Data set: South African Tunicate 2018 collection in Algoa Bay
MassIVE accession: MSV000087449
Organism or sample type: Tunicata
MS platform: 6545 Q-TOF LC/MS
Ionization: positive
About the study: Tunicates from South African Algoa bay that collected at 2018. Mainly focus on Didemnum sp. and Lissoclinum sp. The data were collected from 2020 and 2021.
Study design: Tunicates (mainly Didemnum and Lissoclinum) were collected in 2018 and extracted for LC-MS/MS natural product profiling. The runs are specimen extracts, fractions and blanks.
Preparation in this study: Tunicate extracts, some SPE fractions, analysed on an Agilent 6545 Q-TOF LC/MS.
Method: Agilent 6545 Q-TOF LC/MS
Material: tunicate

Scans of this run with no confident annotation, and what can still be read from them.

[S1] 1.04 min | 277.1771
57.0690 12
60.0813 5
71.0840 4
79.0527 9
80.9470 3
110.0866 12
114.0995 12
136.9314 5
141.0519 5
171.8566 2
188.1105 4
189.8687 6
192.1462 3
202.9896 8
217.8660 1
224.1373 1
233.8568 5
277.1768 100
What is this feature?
By mass alone: 60.0813 C3H10N+, 57.0690 C4H9+.

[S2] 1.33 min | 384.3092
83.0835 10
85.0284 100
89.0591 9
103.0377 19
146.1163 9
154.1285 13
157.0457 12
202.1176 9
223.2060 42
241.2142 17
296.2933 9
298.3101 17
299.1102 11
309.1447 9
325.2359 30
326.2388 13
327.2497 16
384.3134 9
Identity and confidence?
Losses from the precursor: C3H9N to 325.2359, C3H2O3 to 298.3101. Ion formula probably C22H42NO4+.

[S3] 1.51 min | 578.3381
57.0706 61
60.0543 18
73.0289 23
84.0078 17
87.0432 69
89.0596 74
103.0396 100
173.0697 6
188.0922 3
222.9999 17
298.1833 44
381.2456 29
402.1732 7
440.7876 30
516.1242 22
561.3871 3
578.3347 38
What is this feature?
By mass alone: 103.0396 C4H7O3+, 89.0596 C4H9O2+, 87.0432 C4H7O2+. Often a marker: 89.0596 (polyethylene glycol unit); isomers are possible.

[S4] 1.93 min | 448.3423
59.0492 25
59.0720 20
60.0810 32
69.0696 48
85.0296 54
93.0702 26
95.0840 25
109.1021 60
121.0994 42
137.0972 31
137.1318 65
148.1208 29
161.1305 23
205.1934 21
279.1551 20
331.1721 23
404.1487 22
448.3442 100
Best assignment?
The ion is C27H46NO4+.

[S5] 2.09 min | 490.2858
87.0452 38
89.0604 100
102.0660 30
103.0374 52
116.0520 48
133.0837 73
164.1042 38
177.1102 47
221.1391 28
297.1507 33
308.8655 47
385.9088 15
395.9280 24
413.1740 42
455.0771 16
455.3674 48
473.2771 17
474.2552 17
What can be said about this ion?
By mass alone: 102.0660 C3H8N3O+, 89.0604 C4H9O2+. Often a marker: 89.0604 (polyethylene glycol unit); isomers are possible.

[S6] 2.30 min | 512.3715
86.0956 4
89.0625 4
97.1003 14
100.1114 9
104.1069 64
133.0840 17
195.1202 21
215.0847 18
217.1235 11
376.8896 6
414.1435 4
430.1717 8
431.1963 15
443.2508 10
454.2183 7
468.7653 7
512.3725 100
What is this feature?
Main product ions: 104.1069 C5H14NO+, 97.1003 C7H13+. Ion C25H55NO7P+, likely [M+H]+ of C25H54NO7P; structure open.

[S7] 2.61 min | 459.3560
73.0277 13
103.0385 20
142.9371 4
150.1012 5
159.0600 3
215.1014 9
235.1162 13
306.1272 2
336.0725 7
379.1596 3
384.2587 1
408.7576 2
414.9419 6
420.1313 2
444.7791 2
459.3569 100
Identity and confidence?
By mass alone: 103.0385 C4H7O3+, 73.0277 C3H5O2+.

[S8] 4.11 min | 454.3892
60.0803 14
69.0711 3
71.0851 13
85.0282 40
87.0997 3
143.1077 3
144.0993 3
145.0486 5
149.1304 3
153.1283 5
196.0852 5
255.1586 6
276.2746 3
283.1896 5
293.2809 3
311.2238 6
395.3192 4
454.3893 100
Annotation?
Ion formula probably C27H52NO4+.

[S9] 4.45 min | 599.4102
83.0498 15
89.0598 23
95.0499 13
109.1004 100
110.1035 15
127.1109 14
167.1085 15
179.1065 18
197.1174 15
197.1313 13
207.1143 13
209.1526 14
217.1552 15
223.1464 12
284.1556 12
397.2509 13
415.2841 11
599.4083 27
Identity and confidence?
By mass alone: 109.1004 C8H13+, 89.0598 C4H9O2+, 83.0498 C5H7O+. Often a marker: 89.0598 (polyethylene glycol unit); isomers are possible.

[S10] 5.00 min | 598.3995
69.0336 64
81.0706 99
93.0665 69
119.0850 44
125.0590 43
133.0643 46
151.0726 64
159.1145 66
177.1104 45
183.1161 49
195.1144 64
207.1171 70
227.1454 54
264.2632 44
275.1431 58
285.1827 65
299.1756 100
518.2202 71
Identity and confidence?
By mass alone: 119.0850 C9H11+, 81.0706 C6H9+, 69.0336 C4H5O+.

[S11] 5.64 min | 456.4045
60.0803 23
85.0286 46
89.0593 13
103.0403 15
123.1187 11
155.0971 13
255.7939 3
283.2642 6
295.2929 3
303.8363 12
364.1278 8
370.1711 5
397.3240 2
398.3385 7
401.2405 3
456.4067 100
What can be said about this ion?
Ion formula probably C27H54NO4+.

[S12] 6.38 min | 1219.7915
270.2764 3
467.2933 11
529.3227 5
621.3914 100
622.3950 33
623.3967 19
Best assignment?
Ion formula probably C80H108NaO8+. This ion alone may not settle the call. Much of the strong signal is not assigned to this ion.

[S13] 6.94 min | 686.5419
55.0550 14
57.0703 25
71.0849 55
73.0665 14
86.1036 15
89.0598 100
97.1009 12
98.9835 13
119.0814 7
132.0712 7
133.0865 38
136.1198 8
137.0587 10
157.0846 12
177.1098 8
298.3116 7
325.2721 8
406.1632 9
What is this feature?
Tentatively CCCCCCCCCCCCCCCOCCOCCOCCOCCOCCOCCOCCOCCOCCOCCO or a related isomer (C35H72O11, [M+NH4]+). Likely class: Organooxygen compounds.
Candidates for C35H72O11 [M+NH4]+, with the chance of each: CCCCCCCCCCCCCCCOCCOCCOCCOCCOCCOCCOCCOCCOCCOCCO, p=38% | CCCCCCCCOCCOCCOCCOCCOCCOCCOCCOCCOCCOCCOCCCCCCC, p=3% | none of these, p=59%

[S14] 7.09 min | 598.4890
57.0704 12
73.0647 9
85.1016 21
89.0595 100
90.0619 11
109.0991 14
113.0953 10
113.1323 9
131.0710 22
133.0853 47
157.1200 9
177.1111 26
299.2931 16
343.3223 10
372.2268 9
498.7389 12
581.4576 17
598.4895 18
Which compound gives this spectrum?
Ion C31H68NO9+, likely [M+NH4]+ of C31H64O9; structure open.
Candidates for C31H64O9 [M+NH4]+, with the chance of each: CCCCCCCCCCCCCCCOCCOCCOCCOCCOCCOCCOCCOCCO, p=38% | CCCCCCCCOCCOCCOCCOCCOCCOCCOCCOCCOCCCCCCC, p=13% | none of these, p=49%

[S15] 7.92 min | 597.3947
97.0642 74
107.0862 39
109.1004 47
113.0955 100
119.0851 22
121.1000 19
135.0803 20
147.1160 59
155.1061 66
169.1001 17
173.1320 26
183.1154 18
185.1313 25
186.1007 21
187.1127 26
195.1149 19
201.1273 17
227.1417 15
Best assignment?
Fragment formulas: 113.0955 C7H13O+, 97.0642 C6H9O+. Ion formula probably C40H53O4+.
